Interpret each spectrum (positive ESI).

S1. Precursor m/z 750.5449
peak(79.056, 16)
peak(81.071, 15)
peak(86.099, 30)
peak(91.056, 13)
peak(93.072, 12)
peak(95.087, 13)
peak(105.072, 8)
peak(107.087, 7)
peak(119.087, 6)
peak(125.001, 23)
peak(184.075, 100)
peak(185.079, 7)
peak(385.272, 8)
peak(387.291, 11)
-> Best ion formula, uncertain: C43H77NO7P+. Class: Glycerophospholipids. It comes off at 6.5 min.
Fragment ions: 81.071 C6H9+ | 91.056 C7H7+ | 95.087 C7H11+ | 107.087 C8H11+ | 119.087 C9H11+ | 387.291 C25H39O3+

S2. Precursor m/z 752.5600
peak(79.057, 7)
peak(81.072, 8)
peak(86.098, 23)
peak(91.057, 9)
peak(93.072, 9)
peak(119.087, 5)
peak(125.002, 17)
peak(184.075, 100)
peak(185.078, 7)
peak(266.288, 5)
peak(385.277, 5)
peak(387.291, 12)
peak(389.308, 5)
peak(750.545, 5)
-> Best ion formula, uncertain: C43H79NO7P+. This scan alone may not settle the call. It comes off at 6.7 min.
Fragment ions: 86.098 C5H12N+ | 93.072 C7H9+ | 119.087 C9H11+ | 385.277 C25H37O3+ | 387.291 C25H39O3+ | 389.308 C25H41O3+

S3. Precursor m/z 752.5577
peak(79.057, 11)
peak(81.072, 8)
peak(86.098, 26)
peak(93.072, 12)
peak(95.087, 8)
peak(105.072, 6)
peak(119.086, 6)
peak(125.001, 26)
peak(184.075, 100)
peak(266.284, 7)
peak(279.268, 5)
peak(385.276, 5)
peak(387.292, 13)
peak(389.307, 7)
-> Best ion formula, uncertain: C43H79NO7P+. This scan alone may not settle the call. It comes off at 6.7 min.
Fragment ions: 86.098 C5H12N+ | 95.087 C7H11+ | 119.086 C9H11+ | 266.284 C18H36N+ | 279.268 C19H35O+ | 385.276 C25H37O3+ | 387.292 C25H39O3+ | 389.307 C25H41O3+

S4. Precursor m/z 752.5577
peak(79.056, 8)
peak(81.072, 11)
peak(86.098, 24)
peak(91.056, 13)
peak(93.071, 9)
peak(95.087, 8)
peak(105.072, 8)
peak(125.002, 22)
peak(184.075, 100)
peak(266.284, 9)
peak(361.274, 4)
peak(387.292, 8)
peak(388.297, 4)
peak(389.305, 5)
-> Best ion formula, uncertain: C43H79NO7P+. This scan alone may not settle the call. It comes off at 6.8 min.
Fragment ions: 91.056 C7H7+ | 93.071 C7H9+ | 95.087 C7H11+ | 105.072 C8H9+ | 266.284 C18H36N+ | 387.292 C25H39O3+ | 389.305 C25H41O3+

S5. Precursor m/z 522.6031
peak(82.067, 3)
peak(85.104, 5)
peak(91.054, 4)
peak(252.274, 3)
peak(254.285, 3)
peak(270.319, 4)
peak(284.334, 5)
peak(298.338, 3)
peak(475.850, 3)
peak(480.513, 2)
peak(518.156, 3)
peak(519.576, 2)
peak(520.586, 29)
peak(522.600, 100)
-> Best ion formula, uncertain: C36H76N+. This scan alone may not settle the call. It comes off at 6.8 min.

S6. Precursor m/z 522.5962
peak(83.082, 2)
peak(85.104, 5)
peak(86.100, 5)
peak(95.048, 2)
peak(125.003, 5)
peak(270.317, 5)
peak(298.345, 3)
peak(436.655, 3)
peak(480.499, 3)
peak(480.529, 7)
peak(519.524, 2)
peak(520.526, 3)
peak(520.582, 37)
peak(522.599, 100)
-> Best ion formula, uncertain: C36H76N+. It comes off at 6.8 min.

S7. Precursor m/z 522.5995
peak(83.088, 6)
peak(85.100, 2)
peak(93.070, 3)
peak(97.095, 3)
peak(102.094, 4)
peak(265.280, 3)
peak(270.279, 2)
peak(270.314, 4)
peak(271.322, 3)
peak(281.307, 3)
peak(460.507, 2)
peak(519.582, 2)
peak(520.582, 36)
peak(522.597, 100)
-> Best ion formula, uncertain: C36H76N+. This scan alone may not settle the call. It comes off at 6.9 min.

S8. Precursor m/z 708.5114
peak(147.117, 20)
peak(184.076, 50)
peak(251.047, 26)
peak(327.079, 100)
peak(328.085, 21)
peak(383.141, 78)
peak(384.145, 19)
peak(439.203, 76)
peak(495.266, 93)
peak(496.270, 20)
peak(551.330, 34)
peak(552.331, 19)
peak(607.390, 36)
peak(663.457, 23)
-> Neutral losses: C2H7N to 663.457. It comes off at 7.0 min.

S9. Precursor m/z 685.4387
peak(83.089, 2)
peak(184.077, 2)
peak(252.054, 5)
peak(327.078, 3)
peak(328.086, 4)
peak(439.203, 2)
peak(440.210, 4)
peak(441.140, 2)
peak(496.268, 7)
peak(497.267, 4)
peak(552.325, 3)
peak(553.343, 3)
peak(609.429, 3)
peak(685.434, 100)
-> Unknown. It comes off at 7.0 min.

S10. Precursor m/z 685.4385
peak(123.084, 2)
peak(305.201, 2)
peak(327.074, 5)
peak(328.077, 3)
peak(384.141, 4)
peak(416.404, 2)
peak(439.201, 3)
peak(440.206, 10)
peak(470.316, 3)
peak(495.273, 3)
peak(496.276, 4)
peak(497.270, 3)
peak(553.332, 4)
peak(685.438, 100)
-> Ion C42H63NaO4P+, likely [M+Na]+ of C42H63O4P; structure open. This ion alone may not settle the call. It comes off at 7.0 min.
Fragment ions: 327.074 C16H17NaO4P+ | 685.438 precursor

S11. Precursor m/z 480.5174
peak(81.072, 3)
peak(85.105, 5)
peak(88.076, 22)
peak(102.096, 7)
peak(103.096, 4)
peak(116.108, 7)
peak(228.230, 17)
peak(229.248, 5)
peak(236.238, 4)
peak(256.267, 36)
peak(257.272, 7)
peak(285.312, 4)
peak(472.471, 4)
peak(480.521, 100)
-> By mass alone: 116.108 C6H14NO+, 88.076 C4H10NO+. It comes off at 7.1 min.

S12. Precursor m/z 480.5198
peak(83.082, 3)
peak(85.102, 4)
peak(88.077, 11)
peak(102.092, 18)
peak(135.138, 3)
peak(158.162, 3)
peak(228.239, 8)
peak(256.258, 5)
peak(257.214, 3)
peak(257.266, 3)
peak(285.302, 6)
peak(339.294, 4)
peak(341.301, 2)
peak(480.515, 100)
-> By mass alone: 88.077 C4H10NO+, 85.102 C6H13+. It comes off at 7.1 min.

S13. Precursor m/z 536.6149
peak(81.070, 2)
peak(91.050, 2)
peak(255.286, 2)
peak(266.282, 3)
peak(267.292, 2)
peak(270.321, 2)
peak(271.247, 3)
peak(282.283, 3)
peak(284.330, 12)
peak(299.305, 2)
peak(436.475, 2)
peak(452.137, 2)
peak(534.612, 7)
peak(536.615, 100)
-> Best ion formula, uncertain: C37H78N+. This scan alone may not settle the call. It comes off at 7.2 min.

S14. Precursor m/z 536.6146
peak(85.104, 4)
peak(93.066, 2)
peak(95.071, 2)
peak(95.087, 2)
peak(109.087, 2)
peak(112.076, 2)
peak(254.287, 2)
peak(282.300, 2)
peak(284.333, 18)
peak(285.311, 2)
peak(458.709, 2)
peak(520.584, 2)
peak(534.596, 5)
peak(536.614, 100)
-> Best ion formula, uncertain: C37H78N+. It comes off at 7.2 min.
Fragment ions: 254.287 C17H36N+ | 284.333 C19H42N+ | 520.584 C36H74N+ (loss of CH4) | 536.614 precursor
Chance of each structure for C37H77N [M+H]+: 0.34 N-methyl-N-octadecyloctadecan-1-amine, CCCCCCCCCCCCCCCCCCN(C)CCCCCCCCCCCCCCCCCC | 0.03 heptatriacontan-19-amine, CCCCCCCCCCCCCCCCCCC(N)CCCCCCCCCCCCCCCCCC | 0.63 something else

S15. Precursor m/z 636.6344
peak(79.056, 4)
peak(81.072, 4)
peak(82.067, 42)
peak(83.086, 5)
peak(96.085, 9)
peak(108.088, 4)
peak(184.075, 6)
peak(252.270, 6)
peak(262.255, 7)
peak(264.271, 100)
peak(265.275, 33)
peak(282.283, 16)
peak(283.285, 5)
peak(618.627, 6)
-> A weak lead: Cer 41:1;O2, C41H81NO3, [M+H]+. It comes off at 7.5 min.
Fragment ions: 83.086 C6H11+ | 252.270 C17H34N+ | 262.255 C18H32N+ | 264.271 C18H34N+ | 282.283 C18H36NO+

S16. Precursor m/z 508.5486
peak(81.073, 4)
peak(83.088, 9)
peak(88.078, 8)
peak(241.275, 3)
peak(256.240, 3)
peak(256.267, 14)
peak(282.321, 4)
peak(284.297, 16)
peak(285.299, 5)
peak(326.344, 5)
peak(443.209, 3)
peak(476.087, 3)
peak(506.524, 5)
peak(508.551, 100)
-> Best ion formula, uncertain: C34H70NO+. This scan alone may not settle the call. It comes off at 7.7 min.

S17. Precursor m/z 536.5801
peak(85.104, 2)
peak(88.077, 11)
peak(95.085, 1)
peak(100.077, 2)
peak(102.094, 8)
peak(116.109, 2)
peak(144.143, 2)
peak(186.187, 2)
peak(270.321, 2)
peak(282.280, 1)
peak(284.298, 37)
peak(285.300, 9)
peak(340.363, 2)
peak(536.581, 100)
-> Tentatively N-octadecyloctadecanamide, CCCCCCCCCCCCCCCCCCNC(=O)CCCCCCCCCCCCCCCCC or a related isomer (C36H73NO, [M+H]+). Class: Fatty Acyls. It comes off at 7.8 min.
Fragment ions: 88.077 C4H10NO+ | 100.077 C5H10NO+ | 116.109 C6H14NO+ | 186.187 C11H24NO+ | 284.298 C18H38NO+ | 536.581 precursor
Chance of each structure for C36H73NO [M+H]+: 0.50 N-octadecyloctadecanamide, CCCCCCCCCCCCCCCCCCNC(=O)CCCCCCCCCCCCCCCCC | 0.03 CCCCCCCCCCCCCCCCCCNC(=O)CCCCCCCCCCCCCCC(C)C (in silico) | 0.47 something else

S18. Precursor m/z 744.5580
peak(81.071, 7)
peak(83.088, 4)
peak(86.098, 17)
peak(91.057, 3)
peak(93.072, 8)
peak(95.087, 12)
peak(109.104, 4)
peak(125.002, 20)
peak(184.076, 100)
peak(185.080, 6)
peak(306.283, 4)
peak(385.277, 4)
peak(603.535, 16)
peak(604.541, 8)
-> Ion formula C41H79NO8P+; adduct and structure open. Class: Glycerophospholipids. This scan alone may not settle the call. It comes off at 7.8 min.
Fragment ions: 81.071 C6H9+ | 95.087 C7H11+ | 184.076 C12H10NO+ | 603.535 C39H71O4+ (loss of C2H8NO4P) | 604.541 C35H75NO4P+ (loss of C6H4O4)

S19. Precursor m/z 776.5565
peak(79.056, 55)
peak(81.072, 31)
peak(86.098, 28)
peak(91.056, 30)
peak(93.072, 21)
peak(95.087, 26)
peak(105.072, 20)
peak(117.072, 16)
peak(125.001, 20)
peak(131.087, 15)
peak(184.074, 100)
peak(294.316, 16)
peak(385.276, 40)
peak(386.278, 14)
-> Best ion formula, uncertain: C45H79NO7P+. Class: Glycerophospholipids. It comes off at 7.9 min.
Fragment ions: 86.098 C5H12N+ | 131.087 C10H11+ | 294.316 C20H40N+

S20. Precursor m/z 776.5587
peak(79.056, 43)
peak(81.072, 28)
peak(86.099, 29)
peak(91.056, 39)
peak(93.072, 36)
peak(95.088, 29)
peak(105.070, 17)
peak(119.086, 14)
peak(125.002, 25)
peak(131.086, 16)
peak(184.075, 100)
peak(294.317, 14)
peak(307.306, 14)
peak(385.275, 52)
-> Best ion formula, uncertain: C45H79NO7P+. Class: Glycerophospholipids. It comes off at 8.0 min.
Fragment ions: 79.056 C6H7+ | 91.056 C7H7+ | 105.070 C8H9+ | 119.086 C9H11+ | 131.086 C10H11+ | 294.317 C20H40N+

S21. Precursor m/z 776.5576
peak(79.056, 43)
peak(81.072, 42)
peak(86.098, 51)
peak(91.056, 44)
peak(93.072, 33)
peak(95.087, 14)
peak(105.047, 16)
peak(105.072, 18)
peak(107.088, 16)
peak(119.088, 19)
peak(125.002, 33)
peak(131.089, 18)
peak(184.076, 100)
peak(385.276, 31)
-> Best ion formula, uncertain: C45H79NO7P+. It comes off at 8.0 min.
Fragment ions: 91.056 C7H7+ | 95.087 C7H11+ | 105.072 C8H9+ | 184.076 C12H10NO+ | 385.276 C25H37O3+

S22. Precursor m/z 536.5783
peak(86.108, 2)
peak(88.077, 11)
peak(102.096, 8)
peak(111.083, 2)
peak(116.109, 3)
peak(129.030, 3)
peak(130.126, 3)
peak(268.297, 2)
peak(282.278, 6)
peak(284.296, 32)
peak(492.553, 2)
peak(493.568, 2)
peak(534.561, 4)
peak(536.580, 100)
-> Ion C36H74NO+, likely [M+H]+ of C36H73NO; structure open. Class: Fatty Acyls. It comes off at 8.3 min.
Fragment ions: 88.077 C4H10NO+ | 116.109 C6H14NO+ | 282.278 C18H36NO+ | 284.296 C18H38NO+ | 492.553 C34H70N+ (loss of C2H4O) | 493.568 C35H73+ (loss of HNCO) | 536.580 precursor
Chance of each structure for C36H73NO [M+H]+: 0.39 N-octadecyloctadecanamide, CCCCCCCCCCCCCCCCCCNC(=O)CCCCCCCCCCCCCCCCC | 0.61 something else

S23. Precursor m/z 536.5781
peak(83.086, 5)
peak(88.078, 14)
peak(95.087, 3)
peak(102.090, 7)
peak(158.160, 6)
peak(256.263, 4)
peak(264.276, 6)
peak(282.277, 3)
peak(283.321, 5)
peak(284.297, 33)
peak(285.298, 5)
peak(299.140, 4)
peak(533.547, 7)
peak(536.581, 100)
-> Tentatively N-octadecyloctadecanamide, CCCCCCCCCCCCCCCCCCNC(=O)CCCCCCCCCCCCCCCCC or a related isomer (C36H73NO, [M+H]+). It comes off at 8.3 min.

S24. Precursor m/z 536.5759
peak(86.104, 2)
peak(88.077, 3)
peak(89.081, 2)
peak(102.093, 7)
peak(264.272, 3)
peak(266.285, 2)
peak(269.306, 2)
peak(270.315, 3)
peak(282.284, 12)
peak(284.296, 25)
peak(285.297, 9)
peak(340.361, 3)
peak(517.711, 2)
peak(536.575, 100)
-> Tentatively N-octadecyloctadecanamide, CCCCCCCCCCCCCCCCCCNC(=O)CCCCCCCCCCCCCCCCC or a related isomer (C36H73NO, [M+H]+). It comes off at 8.4 min.
Fragment ions: 88.077 C4H10NO+ | 102.093 C5H12NO+ | 266.285 C18H36N+ | 270.315 C18H40N+ | 284.296 C18H38NO+ | 340.361 C22H46NO+ (loss of C14H28) | 536.575 precursor
Chance of each structure for C36H73NO [M+H]+: 0.64 N-octadecyloctadecanamide, CCCCCCCCCCCCCCCCCCNC(=O)CCCCCCCCCCCCCCCCC | 0.36 something else

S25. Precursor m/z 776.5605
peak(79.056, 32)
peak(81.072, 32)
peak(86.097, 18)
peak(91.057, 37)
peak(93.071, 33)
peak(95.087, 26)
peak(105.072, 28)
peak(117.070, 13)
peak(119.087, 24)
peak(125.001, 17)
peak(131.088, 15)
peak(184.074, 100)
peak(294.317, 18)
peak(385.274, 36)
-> Ion formula C45H79NO7P+; adduct and structure open. This scan alone may not settle the call. It comes off at 8.5 min.
Fragment ions: 79.056 C6H7+ | 81.072 C6H9+ | 86.097 C5H12N+ | 93.071 C7H9+ | 95.087 C7H11+ | 105.072 C8H9+ | 117.070 C9H9+ | 294.317 C20H40N+

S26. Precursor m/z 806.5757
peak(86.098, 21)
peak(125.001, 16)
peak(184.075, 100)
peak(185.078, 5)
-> A weak lead: PC 38:6, C46H80NO8P, [M+H]+. This scan alone may not settle the call. It comes off at 8.6 min.

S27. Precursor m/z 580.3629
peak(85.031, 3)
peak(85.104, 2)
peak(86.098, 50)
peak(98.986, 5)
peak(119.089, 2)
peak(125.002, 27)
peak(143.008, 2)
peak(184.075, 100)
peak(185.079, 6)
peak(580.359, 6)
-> Ion C28H55NO9P+, likely [M+H]+ of C28H54NO9P; structure open. It comes off at 8.7 min.
Fragment ions: 86.098 C5H12N+ | 98.986 H4O4P+ | 580.359 precursor

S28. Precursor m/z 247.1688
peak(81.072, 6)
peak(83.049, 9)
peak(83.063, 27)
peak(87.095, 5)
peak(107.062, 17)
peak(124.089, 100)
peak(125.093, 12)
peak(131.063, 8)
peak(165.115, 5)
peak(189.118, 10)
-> Ion formula C12H19N6+; adduct and structure open. This scan alone may not settle the call. Much of the strong signal is not assigned to this ion. It comes off at 8.8 min.

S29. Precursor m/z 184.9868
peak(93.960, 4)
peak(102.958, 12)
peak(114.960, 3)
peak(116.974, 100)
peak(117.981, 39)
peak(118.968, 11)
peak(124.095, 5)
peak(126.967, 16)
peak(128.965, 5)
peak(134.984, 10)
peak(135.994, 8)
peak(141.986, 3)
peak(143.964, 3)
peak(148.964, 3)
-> Likely inorganic or metal-containing ion. It comes off at 8.8 min.

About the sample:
Source: Mus musculus
Instrument: maXis
Preparation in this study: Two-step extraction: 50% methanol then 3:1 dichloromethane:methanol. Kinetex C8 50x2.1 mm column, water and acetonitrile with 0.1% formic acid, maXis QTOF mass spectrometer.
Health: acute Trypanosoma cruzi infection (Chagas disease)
Material: heart tissue
Dataset: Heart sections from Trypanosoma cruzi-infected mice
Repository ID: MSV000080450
